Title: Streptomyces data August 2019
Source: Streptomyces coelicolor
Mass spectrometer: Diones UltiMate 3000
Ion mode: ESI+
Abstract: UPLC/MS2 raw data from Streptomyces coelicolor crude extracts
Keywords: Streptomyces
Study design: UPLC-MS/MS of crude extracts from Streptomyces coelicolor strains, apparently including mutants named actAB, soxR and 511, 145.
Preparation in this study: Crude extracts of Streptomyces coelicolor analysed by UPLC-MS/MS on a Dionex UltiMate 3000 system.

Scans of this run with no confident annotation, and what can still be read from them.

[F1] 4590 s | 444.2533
83.0498 = 29 <C5H7O+>
91.8832 = 11
227.0458 = 8
257.0573 = 7 <C11H14O5P+>
283.1091 = 14 <C14H20O4P+>
313.1197 = 36 <C15H22O5P+>
334.3669 = 6
371.1613 = 100 <C18H28O6P+ loss of C4H11N>
371.2051 = 10
427.2234 = 14
ID: Likely formula C22H35O6P ([M+NH4]+, ion C22H39NO6P+).
Chance of each structure for C22H35O6P [M+NH4]+: CC1(C)OCC2(CO1)COP(=O)(Oc1ccc(C(C)(C)C)cc1C(C)(C)C)OC2 (in silico), p=0.12 | not listed, p=0.88

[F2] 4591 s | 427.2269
83.0499 = 100 <C5H7O+>
175.0155 = 15 <C6H8O4P+>
227.0464 = 19 <C10H12O4P+>
257.0582 = 10 <C11H14O5P+>
283.1098 = 22 <C14H20O4P+>
298.2189 = 15
313.1194 = 90 <C15H22O5P+>
371.1621 = 67 <C18H28O6P+ loss of C4H8>
377.2214 = 10
395.2323 = 23
ID: Ion formula probably C22H36O6P+.

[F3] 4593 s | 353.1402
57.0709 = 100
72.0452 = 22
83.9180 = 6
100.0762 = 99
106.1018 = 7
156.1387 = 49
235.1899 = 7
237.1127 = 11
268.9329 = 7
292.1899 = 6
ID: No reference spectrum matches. No confident formula. By mass alone: 100.0762 C5H10NO+.

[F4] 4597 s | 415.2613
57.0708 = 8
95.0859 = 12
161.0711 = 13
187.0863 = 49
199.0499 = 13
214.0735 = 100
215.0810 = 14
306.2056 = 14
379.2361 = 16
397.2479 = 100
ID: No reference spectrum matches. Candidate ion formulas, none certain: C24H35N2O4+ (62% of fragment height). Top candidate: [M+H]+ of C24H34N2O4. Assuming C24H35N2O4+: main product ions: 397.2479 C24H33N2O3+, 215.0810 C12H11N2O2+, 199.0499 C11H7N2O2+, 187.0863 C11H11N2O+, 161.0711 C9H9N2O+, 95.0859 C7H11+, 57.0708 C4H9+.

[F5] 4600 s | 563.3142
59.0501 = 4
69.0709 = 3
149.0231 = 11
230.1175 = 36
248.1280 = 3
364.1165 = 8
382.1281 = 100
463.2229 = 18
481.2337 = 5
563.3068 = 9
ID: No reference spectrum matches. Candidate ion formulas, none certain: C33H43N2O6+ (76% of fragment height). By mass alone: 149.0231 C8H5O3+.

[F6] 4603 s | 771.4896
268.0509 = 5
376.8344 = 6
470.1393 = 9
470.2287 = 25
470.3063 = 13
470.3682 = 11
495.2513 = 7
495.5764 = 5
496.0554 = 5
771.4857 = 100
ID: Ion formula probably C39H72NaO13+. This ion alone may not settle the call.

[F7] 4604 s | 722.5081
57.0710 = 16
71.0864 = 28 <C5H11+>
85.1021 = 18 <C6H13+>
87.0449 = 13 <C4H7O2+>
89.0603 = 100 <C4H9O2+>
121.0654 = 12 <C8H9O+>
133.0860 = 39 <C6H13O3+>
247.2057 = 18 <C17H27O+>
291.2316 = 30 <C19H31O2+>
291.2617 = 7
ID: Tentatively CCCCCCCCCc1ccc(OCCOCCOCCOCCOCCOCCOCCOCCOCCOCCOCCO)cc1 or a related isomer (C37H68O12, [M+NH4]+). Likely class: Phenol ethers.
Chance of each structure for C37H68O12 [M+NH4]+: CCCCCCCCCc1ccc(OCCOCCOCCOCCOCCOCCOCCOCCOCCOCCOCCO)cc1, p=0.37 | CCCCCCC(C)(C)c1ccc(OCCOCCOCCOCCOCCOCCOCCOCCOCCOCCOCCO)cc1, p=0.11 | CCC(C)CCC(CC)c1ccc(OCCOCCOCCOCCOCCOCCOCCOCCOCCOCCOCCO)cc1, p=0.06 | not listed, p=0.46

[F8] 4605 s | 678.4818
57.0709 = 17 <C4H9+>
71.0864 = 37 <C5H11+>
85.1019 = 19 <C6H13+>
87.0447 = 17 <C4H7O2+>
89.0604 = 100 <C4H9O2+>
121.0649 = 13 <C8H9O+>
133.0860 = 53 <C6H13O3+>
177.1121 = 11 <C8H17O4+>
247.2052 = 27 <C17H27O+>
291.2320 = 31 <C19H31O2+>
ID: Tentatively CC(C)CCCCCCc1ccc(OCCOCCOCCOCCOCCOCCOCCOCCOCCOCCO)cc1 or a related isomer (C35H64O11, [M+NH4]+). Likely class: Phenol ethers.
Chance of each structure for C35H64O11 [M+NH4]+: CCCCCCCCCc1ccc(OCCOCCOCCOCCOCCOCCOCCOCCOCCOCCO)cc1, p=0.29 | CCCCCCC(C)(C)c1ccc(OCCOCCOCCOCCOCCOCCOCCOCCOCCOCCO)cc1, p=0.14 | CC(C)C(C)CC(C)(C)c1ccc(OCCOCCOCCOCCOCCOCCOCCOCCOCCOCCO)cc1, p=0.06 | CC(C)CCCCCCc1ccc(OCCOCCOCCOCCOCCOCCOCCOCCOCCOCCO)cc1, p=0.03 | not listed, p=0.48
